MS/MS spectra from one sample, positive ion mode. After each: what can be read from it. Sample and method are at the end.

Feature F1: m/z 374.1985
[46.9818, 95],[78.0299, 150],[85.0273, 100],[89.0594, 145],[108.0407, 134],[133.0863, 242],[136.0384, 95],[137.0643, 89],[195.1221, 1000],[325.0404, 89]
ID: Low-mass fragments fit 136.0384 C7H6NO2+, 89.0594 C4H9O2+. RT = 3.2 min

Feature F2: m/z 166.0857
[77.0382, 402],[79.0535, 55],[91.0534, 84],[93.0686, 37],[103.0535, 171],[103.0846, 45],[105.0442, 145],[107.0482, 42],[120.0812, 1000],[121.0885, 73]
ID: Ion C9H12NO2+, likely [M+H]+ of C9H11NO2; structure open. This scan alone may not settle the call. RT = 2.8 min.
Ranked candidates for C9H11NO2 [M+H]+: 32% Phenylalanine, NC(Cc1ccccc1)C(=O)O; 3% 2-(3-aminophenyl)propanoic Acid, CC(C(=O)O)c1cccc(N)c1; 65% something else
Fragment ions: 77.0382 C6H5+ (loss of C3H7NO2); 79.0535 C6H7+ (loss of C3H5NO2); 91.0534 C7H7+ (loss of C2H5NO2); 103.0535 C8H7+ (loss of CH5NO2); 120.0812 C8H10N+ (loss of CH2O2)

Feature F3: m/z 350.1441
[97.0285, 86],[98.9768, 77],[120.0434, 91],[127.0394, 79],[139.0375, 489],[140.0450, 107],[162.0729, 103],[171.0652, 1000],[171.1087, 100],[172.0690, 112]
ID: Ion C14H24NO9+, likely [M+NH4]+ of C14H20O9; structure open. This scan alone may not settle the call. RT = 3.3 min.
Ranked candidates for C14H20O9 [M+NH4]+: 18% Koaburaside, COc1cc(OC2OC(CO)C(O)C(O)C2O)cc(OC)c1O; 6% COc1ccc(O)c(OC2OC(CO)C(O)C(O)C2O)c1OC; 5% COc1cc(OC2OC(CO)C(O)C(O)C2O)cc(O)c1OC; 3% Leonuriside A, COc1cc(O)cc(OC)c1OC1OC(CO)C(O)C(O)C1O; 68% something else
Fragment ions: 97.0285 C5H5O2+; 127.0394 C6H7O3+; 139.0375 C7H7O3+; 171.0652 C8H11O4+

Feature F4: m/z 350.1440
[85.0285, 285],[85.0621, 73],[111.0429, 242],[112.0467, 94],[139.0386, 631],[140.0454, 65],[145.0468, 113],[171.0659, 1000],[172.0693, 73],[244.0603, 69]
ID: Ion C14H24NO9+, likely [M+NH4]+ of C14H20O9; structure open. This scan alone may not settle the call. RT = 3.3 min.
Ranked candidates for C14H20O9 [M+NH4]+: 28% Koaburaside, COc1cc(OC2OC(CO)C(O)C(O)C2O)cc(OC)c1O; 11% COc1ccc(O)c(OC2OC(CO)C(O)C(O)C2O)c1OC; 8% COc1cc(OC2OC(CO)C(O)C(O)C2O)cc(O)c1OC; 3% COc1cccc(OOC2OC(CO)C(O)C(O)C2O)c1OC; 50% something else
Fragment ions: 85.0285 C4H5O2+; 111.0429 C6H7O2+; 139.0386 C7H7O3+

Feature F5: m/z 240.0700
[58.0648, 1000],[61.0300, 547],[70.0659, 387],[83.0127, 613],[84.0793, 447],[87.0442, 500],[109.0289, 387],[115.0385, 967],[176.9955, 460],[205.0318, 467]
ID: Low-mass fragments fit 115.0385 C5H7O3+, 87.0442 C4H7O2+, 83.0127 C4H3O2+, 58.0648 C3H8N+. Formula candidates: C7H14NO8+, score 0.16. RT = 2.3 min

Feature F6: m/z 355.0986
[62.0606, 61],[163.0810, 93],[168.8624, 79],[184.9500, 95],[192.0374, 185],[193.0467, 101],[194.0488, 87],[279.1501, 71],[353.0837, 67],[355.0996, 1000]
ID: Ion formula C14H20NaO9+; adduct and structure open. This scan alone may not settle the call. RT = 3.3 min

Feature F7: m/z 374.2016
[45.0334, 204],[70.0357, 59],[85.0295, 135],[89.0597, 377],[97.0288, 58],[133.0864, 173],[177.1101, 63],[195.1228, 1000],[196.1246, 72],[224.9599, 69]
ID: [M+NH4]+ of C14H28O10; a weak lead is OCCOCCOCCOCCOC1OC(CO)C(O)C(O)C1O or something close to it. Likely class: Organooxygen compounds. RT = 3.2 min.
Ranked candidates for C14H28O10 [M+NH4]+: 65% OCCOCCOCCOCCOC1OC(CO)C(O)C(O)C1O; 35% something else
Fragment ions: 45.0334 C2H5O+; 89.0597 C4H9O2+; 97.0288 C5H5O2+; 133.0864 C6H13O3+; 195.1228 C8H19O5+

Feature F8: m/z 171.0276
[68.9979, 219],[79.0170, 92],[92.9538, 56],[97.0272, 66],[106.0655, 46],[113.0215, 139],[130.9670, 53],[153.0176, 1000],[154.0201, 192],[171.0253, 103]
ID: Ion C7H7O5+, likely [M+H]+ of C7H6O5; structure open. This scan alone may not settle the call. RT = 3.2 min.
Ranked candidates for C7H6O5 [M+H]+: 13% Phloroglucinol carboxylic acid, O=C(O)c1c(O)cc(O)cc1O; 87% something else
Fragment ions: 68.9979 C3HO2+; 79.0170 C5H3O+ (loss of C2H4O4); 97.0272 C5H5O2+ (loss of C2H2O3); 153.0176 C7H5O4+ (loss of H2O)

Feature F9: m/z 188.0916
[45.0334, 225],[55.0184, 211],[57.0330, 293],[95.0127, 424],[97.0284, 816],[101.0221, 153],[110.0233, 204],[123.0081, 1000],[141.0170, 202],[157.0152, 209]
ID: Best ion formula, uncertain: C8H14NO4+. This scan alone may not settle the call. RT = 2.2 min.
Fragment ions: 45.0334 C2H5O+; 55.0184 C3H3O+; 57.0330 C3H5O+; 95.0127 C5H3O2+ (loss of C3H11NO2); 97.0284 C5H5O2+ (loss of C3H9NO2); 101.0221 C4H5O3+ (loss of C4H9NO); 110.0233 C5H4NO2+ (loss of C3H10O2)

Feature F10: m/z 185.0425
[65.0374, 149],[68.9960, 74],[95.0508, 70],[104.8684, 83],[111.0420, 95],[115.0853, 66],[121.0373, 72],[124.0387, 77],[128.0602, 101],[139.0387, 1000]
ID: Low-mass fragments fit 139.0387 C7H7O3+, 124.0387 C6H6NO2+. RT = 2.7 min

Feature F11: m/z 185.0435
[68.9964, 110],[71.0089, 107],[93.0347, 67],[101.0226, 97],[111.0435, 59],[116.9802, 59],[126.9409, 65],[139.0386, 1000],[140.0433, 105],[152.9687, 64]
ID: Ion C8H9O5+, likely [M+H]+ of C8H8O5; structure open. RT = 2.7 min.
Fragment ions: 68.9964 C3HO2+; 101.0226 C4H5O3+ (loss of C4H4O2); 111.0435 C6H7O2+ (loss of C2H2O3); 139.0386 C7H7O3+ (loss of CH2O2)

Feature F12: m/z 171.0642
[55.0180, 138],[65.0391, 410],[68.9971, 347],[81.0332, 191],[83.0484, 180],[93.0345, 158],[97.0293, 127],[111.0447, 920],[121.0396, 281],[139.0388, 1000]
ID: Ion C8H11O4+, likely [M+H]+ of C8H10O4; structure open. This scan alone may not settle the call. RT = 3.3 min.
Fragment ions: 55.0180 C3H3O+; 65.0391 C5H5+; 68.9971 C3HO2+; 81.0332 C5H5O+ (loss of C3H6O3); 83.0484 C5H7O+ (loss of C3H4O3); 139.0388 C7H7O3+ (loss of CH4O)

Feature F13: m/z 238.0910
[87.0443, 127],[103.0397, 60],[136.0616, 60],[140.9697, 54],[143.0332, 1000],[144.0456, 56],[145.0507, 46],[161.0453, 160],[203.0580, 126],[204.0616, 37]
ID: Ion C8H16NO7+, likely [M+NH4]+ of C8H12O7; structure open. This scan alone may not settle the call. RT = 2.7 min.
Ranked candidates for C8H12O7 [M+NH4]+: 6% dimethyl (2R)-2-(formyloxymethyl)-2-hydroxybutanedioate, COC(=O)CC(O)(COC=O)C(=O)OC; 5% dimethyl citrate, COC(=O)CC(O)(CC(=O)O)C(=O)OC; 89% something else
Fragment ions: 87.0443 C4H7O2+; 143.0332 C6H7O4+ (loss of C2H9NO3)

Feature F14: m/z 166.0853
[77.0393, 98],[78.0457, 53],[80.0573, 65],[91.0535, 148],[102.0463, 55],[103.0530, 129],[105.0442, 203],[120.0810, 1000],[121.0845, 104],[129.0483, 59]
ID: Ion C9H12NO2+, likely [M+H]+ of C9H11NO2; structure open. RT = 2.8 min.
Ranked candidates for C9H11NO2 [M+H]+: 29% Phenylalanine, NC(Cc1ccccc1)C(=O)O; 71% something else
Fragment ions: 77.0393 C6H5+ (loss of C3H7NO2); 91.0535 C7H7+ (loss of C2H5NO2); 103.0530 C8H7+ (loss of CH5NO2); 120.0810 C8H10N+ (loss of CH2O2)

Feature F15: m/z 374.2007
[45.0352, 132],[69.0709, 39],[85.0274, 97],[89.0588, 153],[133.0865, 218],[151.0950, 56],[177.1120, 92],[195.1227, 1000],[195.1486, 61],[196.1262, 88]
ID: [M+NH4]+ of C14H28O10; a weak lead is OCCOCCOCCOCCOC1OC(CO)C(O)C(O)C1O or something close to it. Likely class: Organooxygen compounds. This scan alone may not settle the call. RT = 3.2 min.
Ranked candidates for C14H28O10 [M+NH4]+: 66% OCCOCCOCCOCCOC1OC(CO)C(O)C(O)C1O; 34% something else
Fragment ions: 85.0274 C4H5O2+; 89.0588 C4H9O2+; 177.1120 C8H17O4+; 195.1227 C8H19O5+

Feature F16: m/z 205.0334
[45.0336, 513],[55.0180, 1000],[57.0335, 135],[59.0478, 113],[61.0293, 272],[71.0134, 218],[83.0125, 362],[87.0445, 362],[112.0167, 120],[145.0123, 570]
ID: Best ion formula, uncertain: C7H9O7+. This scan alone may not settle the call. RT = 2.3 min.
Fragment ions: 45.0336 C2H5O+; 55.0180 C3H3O+; 57.0335 C3H5O+; 71.0134 C3H3O2+; 83.0125 C4H3O2+; 87.0445 C4H7O2+; 145.0123 C5H5O5+ (loss of C2H4O2)

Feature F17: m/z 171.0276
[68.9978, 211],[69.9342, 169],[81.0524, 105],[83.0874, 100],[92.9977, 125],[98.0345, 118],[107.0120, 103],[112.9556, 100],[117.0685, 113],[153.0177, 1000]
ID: Ion C7H7O5+, likely [M+H]+ of C7H6O5; structure open. RT = 3.2 min.
Ranked candidates for C7H6O5 [M+H]+: 10% Phloroglucinol carboxylic acid, O=C(O)c1c(O)cc(O)cc1O; 90% something else
Fragment ions: 68.9978 C3HO2+; 153.0177 C7H5O4+ (loss of H2O)

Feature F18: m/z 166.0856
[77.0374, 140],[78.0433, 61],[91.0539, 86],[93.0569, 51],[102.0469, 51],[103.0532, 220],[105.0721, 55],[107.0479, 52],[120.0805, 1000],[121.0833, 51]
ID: Ion C9H12NO2+, likely [M+H]+ of C9H11NO2; structure open. This scan alone may not settle the call. RT = 2.8 min.
Ranked candidates for C9H11NO2 [M+H]+: 23% Phenylalanine, NC(Cc1ccccc1)C(=O)O; 77% something else
Fragment ions: 77.0374 C6H5+ (loss of C3H7NO2); 91.0539 C7H7+ (loss of C2H5NO2); 103.0532 C8H7+ (loss of CH5NO2); 107.0479 C7H7O+ (loss of C2H5NO); 120.0805 C8H10N+ (loss of CH2O2)

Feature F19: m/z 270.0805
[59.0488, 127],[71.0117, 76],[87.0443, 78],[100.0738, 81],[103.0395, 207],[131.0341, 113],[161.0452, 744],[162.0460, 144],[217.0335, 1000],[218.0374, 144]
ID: Low-mass fragments fit 87.0443 C4H7O2+, 59.0488 C3H7O+. RT = 2.8 min

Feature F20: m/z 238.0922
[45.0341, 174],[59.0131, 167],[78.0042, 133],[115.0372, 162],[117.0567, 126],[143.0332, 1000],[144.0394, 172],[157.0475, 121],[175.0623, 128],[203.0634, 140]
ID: Best ion formula, uncertain: C8H16NO7+. This scan alone may not settle the call. RT = 2.7 min

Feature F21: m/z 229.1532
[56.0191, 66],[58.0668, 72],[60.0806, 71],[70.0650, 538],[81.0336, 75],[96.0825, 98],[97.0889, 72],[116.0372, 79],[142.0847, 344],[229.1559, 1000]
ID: Low-mass fragments fit 81.0336 C5H5O+, 70.0650 C4H8N+, 60.0806 C3H10N+. Often a marker: 70.0650 (proline immonium); isomers are possible. RT = 2.3 min

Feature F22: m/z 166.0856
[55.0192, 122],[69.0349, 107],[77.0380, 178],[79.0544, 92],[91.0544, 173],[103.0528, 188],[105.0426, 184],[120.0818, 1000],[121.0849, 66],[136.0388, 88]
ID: Ion formula C9H12NO2+; adduct and structure open. RT = 2.8 min

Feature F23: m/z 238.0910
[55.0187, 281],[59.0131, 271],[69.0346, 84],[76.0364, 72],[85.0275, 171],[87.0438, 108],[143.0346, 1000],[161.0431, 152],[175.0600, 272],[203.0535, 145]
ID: Ion C8H16NO7+, likely [M+NH4]+ of C8H12O7; structure open. This scan alone may not settle the call. RT = 2.7 min.
Fragment ions: 55.0187 C3H3O+; 59.0131 C2H3O2+; 85.0275 C4H5O2+; 87.0438 C4H7O2+; 161.0431 C6H9O5+ (loss of C2H7NO2); 175.0600 C7H11O5+ (loss of CH5NO2); 203.0535 C8H11O6+ (loss of H2O + NH3)

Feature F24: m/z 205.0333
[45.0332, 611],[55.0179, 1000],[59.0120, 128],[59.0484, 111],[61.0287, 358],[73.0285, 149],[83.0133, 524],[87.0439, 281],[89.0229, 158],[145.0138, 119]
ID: Ion C7H9O7+, likely [M+H]+ of C7H8O7; structure open. RT = 2.3 min.
Ranked candidates for C7H8O7 [M+H]+: 8% COC(=O)C(O)C1COC(=O)C(=O)O1 (in silico); 6% dimethyl 2-oxo-1,3-dioxolane-4,5-dicarboxylate, COC(=O)C1OC(=O)OC1C(=O)OC; 3% COC(=O)C1OC(=O)C(=O)OC1CO (in silico); 83% something else
Fragment ions: 45.0332 C2H5O+; 55.0179 C3H3O+; 59.0120 C2H3O2+; 59.0484 C3H7O+; 61.0287 C2H5O2+; 73.0285 C3H5O2+; 83.0133 C4H3O2+; 87.0439 C4H7O2+; 89.0229 C3H5O3+

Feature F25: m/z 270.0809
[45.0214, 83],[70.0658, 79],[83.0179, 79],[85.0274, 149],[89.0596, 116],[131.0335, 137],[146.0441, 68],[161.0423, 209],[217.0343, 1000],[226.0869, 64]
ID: Ion C8H16NO9+, likely [M+NH4]+ of C8H12O9; structure open. This scan alone may not settle the call. RT = 2.8 min.
Fragment ions: 85.0274 C4H5O2+; 89.0596 C4H9O2+; 131.0335 C5H7O4+; 217.0343 C8H9O7+ (loss of 2 H2O + NH3)

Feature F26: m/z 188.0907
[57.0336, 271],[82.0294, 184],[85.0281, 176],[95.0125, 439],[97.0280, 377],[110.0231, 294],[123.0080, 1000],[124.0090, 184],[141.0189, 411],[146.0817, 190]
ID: Best ion formula, uncertain: C8H14NO4+. This scan alone may not settle the call. RT = 2.2 min

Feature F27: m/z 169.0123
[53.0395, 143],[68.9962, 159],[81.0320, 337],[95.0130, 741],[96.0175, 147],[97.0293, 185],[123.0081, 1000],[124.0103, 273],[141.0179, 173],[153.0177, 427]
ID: Ion C7H5O5+, likely [M+H]+ of C7H4O5; structure open. RT = 2.3 min.
Fragment ions: 68.9962 C3HO2+; 95.0130 C5H3O2+ (loss of C2H2O3); 141.0179 C6H5O4+ (loss of CO)

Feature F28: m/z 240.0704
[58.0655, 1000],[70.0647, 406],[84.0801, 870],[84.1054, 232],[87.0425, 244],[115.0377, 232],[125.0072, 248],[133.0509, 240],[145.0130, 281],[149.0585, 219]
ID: Formula candidates: C7H14NO8+, score 0.53. Assuming C7H14NO8+: fragment formulas: 145.0130 C5H5O5+, 125.0072 C2H5O6+, 115.0377 C5H7O3+. RT = 2.2 min

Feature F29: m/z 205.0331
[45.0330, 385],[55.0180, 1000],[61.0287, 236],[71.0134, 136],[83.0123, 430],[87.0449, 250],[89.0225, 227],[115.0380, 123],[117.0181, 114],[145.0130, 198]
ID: Ion C7H9O7+, likely [M+H]+ of C7H8O7; structure open. RT = 2.3 min.
Ranked candidates for C7H8O7 [M+H]+: 8% COC(=O)C(O)C1COC(=O)C(=O)O1 (in silico); 6% dimethyl 2-oxo-1,3-dioxolane-4,5-dicarboxylate, COC(=O)C1OC(=O)OC1C(=O)OC; 3% COC(=O)C1OC(=O)C(=O)OC1CO (in silico); 83% something else
Fragment ions: 45.0330 C2H5O+; 55.0180 C3H3O+; 61.0287 C2H5O2+; 71.0134 C3H3O2+; 83.0123 C4H3O2+; 89.0225 C3H5O3+; 115.0380 C5H7O3+ (loss of C2H2O4); 117.0181 C4H5O4+ (loss of C3H4O3); 145.0130 C5H5O5+ (loss of C2H4O2)

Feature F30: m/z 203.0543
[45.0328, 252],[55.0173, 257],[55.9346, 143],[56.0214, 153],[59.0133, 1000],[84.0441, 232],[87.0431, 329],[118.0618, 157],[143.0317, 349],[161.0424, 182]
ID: Best ion formula, uncertain: C8H11O6+. RT = 2.7 min.
Ranked candidates for C8H10O6 [M+H]+: 10% 3-acetyloxy-5-methoxy-5-oxopent-3-enoic acid, COC(=O)C=C(CC(=O)O)OC(C)=O; 5% dimethyl 5-oxooxolane-2,3-dicarboxylate, COC(=O)C1CC(=O)OC1C(=O)OC; 85% something else
Fragment ions: 45.0328 C2H5O+; 55.0173 C3H3O+; 59.0133 C2H3O2+; 87.0431 C4H7O2+

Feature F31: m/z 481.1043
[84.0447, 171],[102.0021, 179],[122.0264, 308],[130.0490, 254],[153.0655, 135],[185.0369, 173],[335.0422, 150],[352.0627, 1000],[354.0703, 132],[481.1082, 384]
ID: Losses from the precursor: C5H7NO3 to 352.0627. Low-mass fragments fit 153.0655 C7H9N2O2+, 130.0490 C5H8NO3+. RT = 2.5 min

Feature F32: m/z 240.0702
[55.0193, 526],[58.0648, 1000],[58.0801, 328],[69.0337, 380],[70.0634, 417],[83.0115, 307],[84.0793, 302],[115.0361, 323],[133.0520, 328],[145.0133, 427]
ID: Low-mass fragments fit 69.0337 C4H5O+, 58.0648 C3H8N+. RT = 2.3 min

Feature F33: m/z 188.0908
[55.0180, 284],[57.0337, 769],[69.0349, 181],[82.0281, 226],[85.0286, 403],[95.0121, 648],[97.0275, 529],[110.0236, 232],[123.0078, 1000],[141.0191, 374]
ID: Best ion formula, uncertain: C8H14NO4+. This scan alone may not settle the call. RT = 2.2 min.
Fragment ions: 55.0180 C3H3O+; 57.0337 C3H5O+; 82.0281 C4H4NO+; 85.0286 C4H5O2+; 95.0121 C5H3O2+ (loss of C3H11NO2); 97.0275 C5H5O2+ (loss of C3H9NO2); 110.0236 C5H4NO2+ (loss of C3H10O2)

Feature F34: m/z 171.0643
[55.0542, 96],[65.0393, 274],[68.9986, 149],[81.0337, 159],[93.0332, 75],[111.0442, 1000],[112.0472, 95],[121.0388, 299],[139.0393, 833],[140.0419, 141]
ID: Ion C8H11O4+, likely [M+H]+ of C8H10O4; structure open. This scan alone may not settle the call. RT = 3.3 min.
Fragment ions: 55.0542 C4H7+; 65.0393 C5H5+; 81.0337 C5H5O+ (loss of C3H6O3); 93.0332 C6H5O+ (loss of C2H6O3); 111.0442 C6H7O2+ (loss of C2H4O2); 139.0393 C7H7O3+ (loss of CH4O)

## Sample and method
Species: Nepenthes x ventrata
Mass spectrometer: Bruker Daltonics maXis series
Preparation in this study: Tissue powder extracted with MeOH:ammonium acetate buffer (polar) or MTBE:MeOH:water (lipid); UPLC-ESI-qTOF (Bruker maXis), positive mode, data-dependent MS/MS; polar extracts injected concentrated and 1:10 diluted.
Method: concentrated injection, positive mode
Extract: polar (methanol buffer)
Time: 72 h
Material: leaf blade
Treatment: untreated (no prey)
Title: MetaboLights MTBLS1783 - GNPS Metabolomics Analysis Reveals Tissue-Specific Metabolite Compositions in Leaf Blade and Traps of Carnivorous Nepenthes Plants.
